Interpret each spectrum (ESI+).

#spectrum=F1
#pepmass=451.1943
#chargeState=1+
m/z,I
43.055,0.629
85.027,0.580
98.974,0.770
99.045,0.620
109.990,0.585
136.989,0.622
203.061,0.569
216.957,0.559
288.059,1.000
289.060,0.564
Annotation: Ion formula probably C21H32NaO9+. This scan alone may not settle the call. Confidence 0.73. RT 86 s.
Peak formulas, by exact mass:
- 43.055 C3H7+
- 85.027 C4H5O2+
- 99.045 C5H7O2+
- 216.957 C4H2NaO9+

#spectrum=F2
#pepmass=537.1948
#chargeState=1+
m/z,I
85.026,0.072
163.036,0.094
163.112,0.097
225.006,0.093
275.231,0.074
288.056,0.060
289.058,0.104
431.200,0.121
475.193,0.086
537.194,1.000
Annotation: Ion formula probably C24H34NaO12+. Confidence 0.53. RT 88 s.
Peak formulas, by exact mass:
- 85.026 C2H6NaO2+
- 163.036 C7H8NaO3+
- 163.112 C11H15O+
- 431.200 C22H32NaO7+ (C2H2O5 lost)
- 475.193 C23H32NaO9+ (CH2O3 lost)
- 537.194 C24H34NaO12+ (precursor)

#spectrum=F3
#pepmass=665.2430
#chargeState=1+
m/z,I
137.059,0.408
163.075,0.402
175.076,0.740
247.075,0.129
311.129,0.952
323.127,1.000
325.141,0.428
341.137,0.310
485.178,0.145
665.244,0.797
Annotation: C32H41O15+; most likely C32H40O15 as [M+H]+. No structure assigned. Confidence 0.73. RT 82 s.
Peak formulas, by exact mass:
- 137.059 C8H9O2+
- 163.075 C10H11O2+
- 175.076 C11H11O2+
- 247.075 C17H11O2+
- 311.129 C19H19O4+
- 323.127 C20H19O4+
- 325.141 C20H21O4+
- 341.137 C20H21O5+
- 485.178 C26H29O9+ (C6H12O6 lost)
- 665.244 C32H41O15+ (precursor)

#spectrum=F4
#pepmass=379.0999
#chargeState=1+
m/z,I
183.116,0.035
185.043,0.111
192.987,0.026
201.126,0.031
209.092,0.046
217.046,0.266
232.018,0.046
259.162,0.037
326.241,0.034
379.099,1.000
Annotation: C16H20NaO9+; most likely C16H20O9 as [M+Na]+. No structure assigned. Confidence 0.82. RT 78 s.
Structure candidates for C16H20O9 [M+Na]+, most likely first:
- 18% Gentiopicroside, C=CC1C2=CCOC(=O)C2=COC1OC1OC(CO)C(O)C(O)C1O
- 5% Feruloyl Hexoside, COc1cc(C=CC(=O)OC2OC(CO)C(O)C(O)C2O)ccc1O
- 77% not listed
Peak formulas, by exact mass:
- 183.116 C14H15+ (C2H5NaO9 lost)
- 185.043 C8H9O5+ (C8H11NaO4 lost)
- 209.092 C13H14NaO+ (C3H6O8 lost)
- 217.046 C10H10NaO4+ (C6H10O5 lost)
- 379.099 C16H20NaO9+ (precursor)

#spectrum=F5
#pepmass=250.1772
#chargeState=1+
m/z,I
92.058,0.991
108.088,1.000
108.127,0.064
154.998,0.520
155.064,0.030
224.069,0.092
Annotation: The ion is C13H25NNaO2+. This ion alone may not settle the call. Much of the strong signal is not assigned to this ion. RT 110 s.

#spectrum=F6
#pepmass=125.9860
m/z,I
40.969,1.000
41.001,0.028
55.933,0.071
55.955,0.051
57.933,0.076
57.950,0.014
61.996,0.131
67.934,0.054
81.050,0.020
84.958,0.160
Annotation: Likely inorganic or metal-containing ion. Confidence 0.80. RT 13 s.

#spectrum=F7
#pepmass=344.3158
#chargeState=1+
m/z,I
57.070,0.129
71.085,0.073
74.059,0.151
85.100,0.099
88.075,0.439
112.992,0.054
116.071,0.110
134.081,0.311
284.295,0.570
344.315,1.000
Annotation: C20H42NO3+; most likely C20H41NO3 as [M+H]+. No structure assigned. Confidence 0.87. RT 108 s.
Peak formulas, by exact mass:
- 57.070 C4H9+
- 71.085 C5H11+
- 74.059 C3H8NO+
- 85.100 C6H13+
- 88.075 C4H10NO+
- 116.071 C5H10NO2+
- 134.081 C5H12NO3+
- 284.295 C18H38NO+ (C2H4O2 lost)
- 344.315 C20H42NO3+ (precursor)

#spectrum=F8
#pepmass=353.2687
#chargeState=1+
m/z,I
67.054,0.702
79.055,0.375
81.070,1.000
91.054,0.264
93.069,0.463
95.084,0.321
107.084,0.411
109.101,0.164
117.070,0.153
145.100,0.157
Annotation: Probably MG 18:3, C21H36O4, as [M+H]+. Confidence 0.75. RT 123 s.
Peak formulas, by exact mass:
- 67.054 C5H7+
- 79.055 C6H7+
- 81.070 C6H9+
- 91.054 C7H7+
- 93.069 C7H9+
- 95.084 C7H11+
- 107.084 C8H11+
- 109.101 C8H13+
- 117.070 C9H9+
- 145.100 C11H13+

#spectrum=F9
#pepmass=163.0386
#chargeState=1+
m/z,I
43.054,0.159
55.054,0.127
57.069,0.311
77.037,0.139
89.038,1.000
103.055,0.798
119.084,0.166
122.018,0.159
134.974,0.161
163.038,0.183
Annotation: C9H7O3+; most likely C9H6O3 as [M+H]+. No structure assigned. Confidence 0.80. RT 88 s.
Peak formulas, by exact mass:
- 89.038 C7H5+ (C2H2O3 lost)
- 163.038 C9H7O3+ (precursor)

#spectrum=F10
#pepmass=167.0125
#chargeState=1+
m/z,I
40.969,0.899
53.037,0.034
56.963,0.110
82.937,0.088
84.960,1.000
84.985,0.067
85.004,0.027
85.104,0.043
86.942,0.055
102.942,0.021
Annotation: Likely inorganic or metal-containing ion. Confidence 0.80. RT 71 s.

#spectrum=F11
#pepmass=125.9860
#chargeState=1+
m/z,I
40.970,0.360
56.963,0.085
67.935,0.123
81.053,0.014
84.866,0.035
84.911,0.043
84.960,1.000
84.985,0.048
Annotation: Likely inorganic or metal-containing ion. Confidence 0.80. RT 125 s.

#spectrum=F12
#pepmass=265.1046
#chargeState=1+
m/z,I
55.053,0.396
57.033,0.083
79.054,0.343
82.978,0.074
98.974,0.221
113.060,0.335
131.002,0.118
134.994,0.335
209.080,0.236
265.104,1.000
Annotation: Ion formula probably C12H18NaO5+. This scan alone may not settle the call. Confidence 0.70. RT 122 s.
Peak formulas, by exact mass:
- 55.053 C4H7+
- 57.033 C3H5O+
- 79.054 C6H7+ (C6H11NaO5 lost)
- 113.060 C6H9O2+ (C6H9NaO3 lost)
- 209.080 C11H13O4+ (CH5NaO lost)
- 265.104 C12H18NaO5+ (precursor)

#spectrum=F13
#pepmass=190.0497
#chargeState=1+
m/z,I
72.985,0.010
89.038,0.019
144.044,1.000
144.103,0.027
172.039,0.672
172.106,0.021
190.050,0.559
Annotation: [M+H]+ of C10H7NO3, probably Kynurenic acid, O=C(O)c1cc(=O)c2ccccc2[nH]1. Confidence 0.78. RT 77 s.
Structure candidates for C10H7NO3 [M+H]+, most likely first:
- 78% Kynurenic acid, O=C(O)c1cc(=O)c2ccccc2[nH]1
- 4% 8-hydroxy-2-quinolinecarboxylic acid, O=C(O)c1ccc2cccc(O)c2n1
- 18% not listed
Peak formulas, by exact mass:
- 144.044 C9H6NO+ (CH2O2 lost)
- 172.039 C10H6NO2+ (H2O lost)
- 190.050 C10H8NO3+ (precursor)

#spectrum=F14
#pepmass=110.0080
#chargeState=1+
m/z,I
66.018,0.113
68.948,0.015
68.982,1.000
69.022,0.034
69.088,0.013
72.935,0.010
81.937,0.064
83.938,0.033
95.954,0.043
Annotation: Likely inorganic or metal-containing ion. Confidence 0.80. RT 24 s.

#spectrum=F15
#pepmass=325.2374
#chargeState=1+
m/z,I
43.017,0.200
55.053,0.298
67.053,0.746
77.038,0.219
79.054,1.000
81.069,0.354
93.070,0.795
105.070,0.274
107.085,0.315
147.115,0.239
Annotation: C19H33O4+; most likely C19H32O4 as [M+H]+. No structure assigned. Confidence 0.85. RT 123 s.
Peak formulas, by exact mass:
- 43.017 C2H3O+
- 55.053 C4H7+
- 67.053 C5H7+
- 77.038 C6H5+
- 79.054 C6H7+
- 81.069 C6H9+
- 93.070 C7H9+
- 105.070 C8H9+
- 107.085 C8H11+

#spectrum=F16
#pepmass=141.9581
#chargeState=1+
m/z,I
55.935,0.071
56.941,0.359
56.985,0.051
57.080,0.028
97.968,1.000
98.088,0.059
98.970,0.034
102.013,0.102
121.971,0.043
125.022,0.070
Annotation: Likely inorganic or metal-containing ion. Confidence 0.80. RT 12 s.

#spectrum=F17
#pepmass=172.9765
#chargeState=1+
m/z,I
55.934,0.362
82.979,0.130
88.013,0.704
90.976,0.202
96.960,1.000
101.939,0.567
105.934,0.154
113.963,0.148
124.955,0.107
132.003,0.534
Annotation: Likely inorganic or metal-containing ion. Confidence 0.80. RT 61 s.

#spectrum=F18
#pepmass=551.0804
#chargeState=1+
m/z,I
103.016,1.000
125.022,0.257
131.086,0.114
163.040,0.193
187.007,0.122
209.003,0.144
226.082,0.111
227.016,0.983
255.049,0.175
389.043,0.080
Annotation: Tentatively O=C(C=Cc1ccc(O)c(O)c1)OC1C=C(C(=O)O)OC(C(=O)O)C1OC(=O)C=Cc1ccc(O)c(O)c1 or a related isomer (C25H20O13, [M+Na]+). Confidence 0.63. RT 97 s.
Structure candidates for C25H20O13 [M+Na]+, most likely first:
- 49% O=C(C=Cc1ccc(O)c(O)c1)OC1C=C(C(=O)O)OC(C(=O)O)C1OC(=O)C=Cc1ccc(O)c(O)c1
- 51% not listed
Peak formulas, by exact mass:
- 103.016 C5H4NaO+
- 125.022 C6H5O3+
- 131.086 C10H11+
- 163.040 C9H7O3+
- 187.007 C3H7O9+
- 226.082 C11H14O5+•
- 227.016 C7H8NaO7+
- 255.049 C11H11O7+

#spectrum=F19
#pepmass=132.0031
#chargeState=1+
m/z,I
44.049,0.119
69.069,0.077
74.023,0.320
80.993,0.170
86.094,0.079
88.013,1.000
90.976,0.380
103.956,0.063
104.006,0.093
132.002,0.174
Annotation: Likely salt cluster ion: C3H4NO2Na2+. This scan alone may not settle the call. Confidence 0.95. RT 73 s.

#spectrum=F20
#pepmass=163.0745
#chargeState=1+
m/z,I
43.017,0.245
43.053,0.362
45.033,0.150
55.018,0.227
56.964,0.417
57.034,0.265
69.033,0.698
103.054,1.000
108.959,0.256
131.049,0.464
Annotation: C10H11O2+; most likely C10H10O2 as [M+H]+. No structure assigned. Confidence 0.80. RT 40 s.
Peak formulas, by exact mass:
- 43.017 C2H3O+ (C8H8O lost)
- 43.053 C3H7+ (C7H4O2 lost)
- 45.033 C2H5O+ (C8H6O lost)
- 55.018 C3H3O+ (C7H8O lost)
- 57.034 C3H5O+ (C7H6O lost)
- 69.033 C4H5O+ (C6H6O lost)
- 103.054 C8H7+ (C2H4O2 lost)
- 131.049 C9H7O+ (CH4O lost)

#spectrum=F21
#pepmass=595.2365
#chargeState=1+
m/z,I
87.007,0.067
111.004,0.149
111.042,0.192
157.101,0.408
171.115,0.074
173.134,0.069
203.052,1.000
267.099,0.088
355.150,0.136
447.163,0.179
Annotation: C27H40NaO13+; most likely C27H40O13 as [M+Na]+. No structure assigned. Confidence 0.83. RT 90 s.
Peak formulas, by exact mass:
- 87.007 C3H3O3+
- 111.004 C3H4NaO3+
- 111.042 C4H8NaO2+
- 157.101 C12H13+
- 203.052 C6H12NaO6+
- 355.150 C19H24NaO5+
- 447.163 C21H28NaO9+ (C6H12O4 lost)

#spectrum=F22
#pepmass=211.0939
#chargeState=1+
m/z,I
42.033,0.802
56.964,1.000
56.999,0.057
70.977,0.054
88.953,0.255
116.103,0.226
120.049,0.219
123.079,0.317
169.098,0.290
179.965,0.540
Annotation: Ion formula probably C9H16NaO4+. This scan alone may not settle the call. Much of the strong signal is not assigned to this ion. RT 91 s.

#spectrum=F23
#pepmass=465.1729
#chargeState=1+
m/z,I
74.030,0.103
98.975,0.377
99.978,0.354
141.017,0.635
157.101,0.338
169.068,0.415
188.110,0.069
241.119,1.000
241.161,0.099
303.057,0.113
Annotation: Ion formula probably C21H30NaO10+. This scan alone may not settle the call. Confidence 0.74. RT 50 s.
Peak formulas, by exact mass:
- 141.017 C6H5O4+
- 157.101 C12H13+
- 241.119 C14H18NaO2+

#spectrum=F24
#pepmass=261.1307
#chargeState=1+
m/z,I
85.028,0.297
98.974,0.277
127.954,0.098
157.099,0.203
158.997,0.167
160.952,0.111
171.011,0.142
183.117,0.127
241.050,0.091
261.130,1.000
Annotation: Ion formula probably C10H22NaO6+. This ion alone may not settle the call. RT 41 s.

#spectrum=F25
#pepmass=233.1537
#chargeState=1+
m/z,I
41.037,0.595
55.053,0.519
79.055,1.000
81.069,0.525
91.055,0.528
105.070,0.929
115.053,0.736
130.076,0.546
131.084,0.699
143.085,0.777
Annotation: C15H21O2+; most likely C15H20O2 as [M+H]+. No structure assigned. Confidence 0.87. RT 90 s.
Structure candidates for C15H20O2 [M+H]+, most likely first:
- 7% Atractylenolide II, C=C1CCCC2(C)CC3OC(=O)C(C)=C3CC12
- 4% mokkolactone, C=C1CCC2C(C)C(=O)OC2C2C(=C)CCC12
- 4% C=C1CCC2=C(C)CC3OC(=O)C(C)C3CC12
- 85% not listed
Peak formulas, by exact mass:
- 55.053 C4H7+ (C11H14O2 lost)
- 79.055 C6H7+ (C9H14O2 lost)
- 81.069 C6H9+ (C9H12O2 lost)
- 91.055 C7H7+ (C8H14O2 lost)
- 105.070 C8H9+ (C7H12O2 lost)
- 115.053 C9H7+ (C6H14O2 lost)
- 143.085 C11H11+ (C4H10O2 lost)

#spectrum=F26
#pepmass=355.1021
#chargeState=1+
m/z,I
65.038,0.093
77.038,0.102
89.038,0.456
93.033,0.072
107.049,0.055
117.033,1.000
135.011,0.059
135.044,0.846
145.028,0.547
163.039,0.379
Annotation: [M+H]+ of C16H18O9, probably Chlorogenic Acid, O=C(C=Cc1ccc(O)c(O)c1)OC1CC(O)(C(=O)O)CC(O)C1O. Confidence 0.84. RT 65 s.
Structure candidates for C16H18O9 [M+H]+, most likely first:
- 84% Chlorogenic Acid, O=C(C=Cc1ccc(O)c(O)c1)OC1CC(O)(C(=O)O)CC(O)C1O
- 4% Cryptochlorogenic acid, O=C(C=Cc1ccc(O)c(O)c1)OC1C(O)CC(O)(C(=O)O)CC1O
- 12% not listed
Peak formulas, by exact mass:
- 65.038 C5H5+
- 77.038 C6H5+ phenyl
- 89.038 C7H5+
- 93.033 C6H5O+
- 107.049 C7H7O+
- 117.033 C8H5O+
- 135.044 C8H7O2+ from *C=Cc1ccc(O)c(O)c1
- 145.028 C9H5O2+
- 163.039 C9H7O3+ caffeoyl acylium

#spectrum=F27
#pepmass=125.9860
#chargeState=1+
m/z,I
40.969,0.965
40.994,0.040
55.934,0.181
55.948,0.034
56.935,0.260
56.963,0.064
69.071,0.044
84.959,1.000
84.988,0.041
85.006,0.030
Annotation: Likely inorganic or metal-containing ion. Confidence 0.80. RT 59 s.

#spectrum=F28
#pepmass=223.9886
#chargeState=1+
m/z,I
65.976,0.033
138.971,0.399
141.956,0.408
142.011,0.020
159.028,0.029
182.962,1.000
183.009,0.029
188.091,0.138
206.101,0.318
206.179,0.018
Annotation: Likely inorganic or metal-containing ion. This scan alone may not settle the call. Confidence 0.78. RT 26 s.

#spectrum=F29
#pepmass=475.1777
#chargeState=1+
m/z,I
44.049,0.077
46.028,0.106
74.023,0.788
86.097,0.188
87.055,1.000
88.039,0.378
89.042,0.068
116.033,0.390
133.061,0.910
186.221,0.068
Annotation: Small ions: 116.033 C4H6NO3+, 88.039 C3H6NO2+, 87.055 C3H7N2O+, 86.097 C5H12N+, 74.023 C2H4NO2+, 44.049 C2H6N+. Possible markers: 86.097 (leucine or isoleucine immonium). Candidate ion formulas, none certain: C17H27N6O10+, score 0.11. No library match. RT 31 s.

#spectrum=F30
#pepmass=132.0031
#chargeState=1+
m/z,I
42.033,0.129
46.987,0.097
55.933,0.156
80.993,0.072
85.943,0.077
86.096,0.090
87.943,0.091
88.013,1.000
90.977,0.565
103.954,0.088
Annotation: Likely salt cluster ion: C3H4NO2Na2+. This scan alone may not settle the call. Confidence 0.95. RT 14 s.

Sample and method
Sample origin: Thapsia garganica
Preparation in this study: Tissues snap frozen, stored at -20C, extracted and analysed by LC-MS on an Agilent 6545 Q-TOF.
Title: Thapsia Chemical Defense
